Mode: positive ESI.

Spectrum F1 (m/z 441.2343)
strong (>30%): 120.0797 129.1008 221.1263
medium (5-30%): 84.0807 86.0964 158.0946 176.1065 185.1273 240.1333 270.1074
Low-mass fragments fit 86.0964 C5H12N+, 84.0807 C5H10N+. Often a marker: 86.0964 (leucine or isoleucine immonium), 84.0807 (lysine or pipecolate immonium); isomers are possible. Tentative formulas, best first: C20H33N4O7+ (score 0.11, explains 92%). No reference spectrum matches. RT 3.5 min.

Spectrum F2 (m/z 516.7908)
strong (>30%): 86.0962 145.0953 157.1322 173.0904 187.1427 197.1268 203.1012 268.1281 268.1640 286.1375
Low-mass fragments fit 173.0904 C7H13N2O3+, 86.0962 C5H12N+. Often a marker: 86.0962 (leucine or isoleucine immonium); isomers are possible. No confident formula. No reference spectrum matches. RT 3.5 min.

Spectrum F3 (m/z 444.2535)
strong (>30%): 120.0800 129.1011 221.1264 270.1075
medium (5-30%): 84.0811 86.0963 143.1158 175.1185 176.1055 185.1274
Low-mass fragments fit 86.0963 C5H12N+, 84.0811 C5H10N+. Often a marker: 86.0963 (leucine or isoleucine immonium), 84.0811 (lysine or pipecolate immonium); isomers are possible. No confident formula. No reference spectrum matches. RT 3.5 min.

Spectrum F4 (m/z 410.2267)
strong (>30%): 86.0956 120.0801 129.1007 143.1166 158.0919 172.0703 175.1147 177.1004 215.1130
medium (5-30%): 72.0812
Low-mass fragments fit 172.0703 C6H10N3O3+, 86.0956 C5H12N+, 72.0812 C4H10N+. No confident formula. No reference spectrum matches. RT 3.5 min.

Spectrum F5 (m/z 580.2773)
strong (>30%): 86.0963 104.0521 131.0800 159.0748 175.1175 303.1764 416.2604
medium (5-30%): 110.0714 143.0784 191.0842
Low-mass fragments fit 159.0748 C6H11N2O3+, 131.0800 C5H11N2O2+, 86.0963 C5H12N+. Often a marker: 86.0963 (leucine or isoleucine immonium); isomers are possible. No confident formula. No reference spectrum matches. RT 3.5 min.

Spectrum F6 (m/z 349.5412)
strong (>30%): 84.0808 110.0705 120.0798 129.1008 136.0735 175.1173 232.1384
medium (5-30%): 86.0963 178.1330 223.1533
Low-mass fragments fit 110.0705 C5H8N3+, 86.0963 C5H12N+, 84.0808 C5H10N+. Often a marker: 110.0705 (histidine immonium), 86.0963 (leucine or isoleucine immonium), 84.0808 (lysine or pipecolate immonium); isomers are possible. No confident formula. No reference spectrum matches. RT 3.5 min.

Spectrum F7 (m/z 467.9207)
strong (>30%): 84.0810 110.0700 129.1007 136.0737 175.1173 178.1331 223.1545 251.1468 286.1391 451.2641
Low-mass fragments fit 110.0700 C5H8N3+, 84.0810 C5H10N+. Often a marker: 110.0700 (histidine immonium), 84.0810 (lysine or pipecolate immonium); isomers are possible. No confident formula. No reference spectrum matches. RT 3.6 min.

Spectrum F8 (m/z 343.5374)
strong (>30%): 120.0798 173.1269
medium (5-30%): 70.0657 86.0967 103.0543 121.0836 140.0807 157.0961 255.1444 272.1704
Low-mass fragments fit 140.0807 C6H10N3O+, 103.0543 C8H7+, 86.0967 C5H12N+. No confident formula. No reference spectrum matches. RT 3.6 min.

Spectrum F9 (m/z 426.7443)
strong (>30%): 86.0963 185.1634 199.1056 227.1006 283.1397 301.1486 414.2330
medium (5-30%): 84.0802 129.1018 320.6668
Low-mass fragments fit 86.0963 C5H12N+, 84.0802 C5H10N+. Often a marker: 86.0963 (leucine or isoleucine immonium), 84.0802 (lysine or pipecolate immonium); isomers are possible. No confident formula. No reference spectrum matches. RT 3.6 min.

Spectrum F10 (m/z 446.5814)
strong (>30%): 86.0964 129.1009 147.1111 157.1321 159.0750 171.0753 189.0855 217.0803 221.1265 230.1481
Low-mass fragments fit 171.0753 C7H11N2O3+, 159.0750 C6H11N2O3+, 147.1111 C6H15N2O2+, 86.0964 C5H12N+. Often a marker: 86.0964 (leucine or isoleucine immonium); isomers are possible. No confident formula. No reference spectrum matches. RT 3.6 min.

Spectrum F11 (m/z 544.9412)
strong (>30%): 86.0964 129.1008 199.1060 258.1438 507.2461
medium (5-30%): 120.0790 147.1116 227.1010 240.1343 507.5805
Low-mass fragments fit 147.1116 C6H15N2O2+, 86.0964 C5H12N+. Often a marker: 86.0964 (leucine or isoleucine immonium); isomers are possible. No confident formula. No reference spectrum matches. RT 3.6 min.

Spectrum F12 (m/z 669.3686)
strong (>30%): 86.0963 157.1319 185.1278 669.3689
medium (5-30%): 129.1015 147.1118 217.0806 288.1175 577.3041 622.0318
Low-mass fragments fit 147.1118 C6H15N2O2+, 86.0963 C5H12N+. Often a marker: 86.0963 (leucine or isoleucine immonium); isomers are possible. No confident formula. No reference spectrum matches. RT 3.7 min.

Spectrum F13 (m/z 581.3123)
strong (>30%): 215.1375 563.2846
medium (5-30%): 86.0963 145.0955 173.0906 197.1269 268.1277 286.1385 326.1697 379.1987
Low-mass fragments fit 173.0906 C7H13N2O3+, 145.0955 C6H13N2O2+, 86.0963 C5H12N+. Often a marker: 86.0963 (leucine or isoleucine immonium); isomers are possible. No confident formula. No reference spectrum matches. RT 3.7 min.

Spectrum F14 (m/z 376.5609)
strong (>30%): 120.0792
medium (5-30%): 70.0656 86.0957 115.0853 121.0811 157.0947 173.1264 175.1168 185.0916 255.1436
Low-mass fragments fit 115.0853 C5H11N2O+, 86.0957 C5H12N+, 70.0656 C4H8N+. Often a marker: 86.0957 (leucine or isoleucine immonium), 70.0656 (proline immonium); isomers are possible. No confident formula. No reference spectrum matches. RT 3.7 min.

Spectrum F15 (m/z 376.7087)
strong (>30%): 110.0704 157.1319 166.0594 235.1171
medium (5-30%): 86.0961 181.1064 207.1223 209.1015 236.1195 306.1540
Low-mass fragments fit 110.0704 C5H8N3+, 86.0961 C5H12N+. Often a marker: 110.0704 (histidine immonium), 86.0961 (leucine or isoleucine immonium); isomers are possible. No confident formula. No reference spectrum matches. RT 3.7 min.

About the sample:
Source given for the study: food metagenome
Mass spectrometer: maXis
Study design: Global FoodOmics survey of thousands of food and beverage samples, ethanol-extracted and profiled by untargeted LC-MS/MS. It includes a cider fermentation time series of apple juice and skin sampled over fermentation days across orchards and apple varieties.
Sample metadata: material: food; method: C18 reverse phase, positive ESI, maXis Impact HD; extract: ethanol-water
Dataset: GFOP - Food - Plate1-26;28
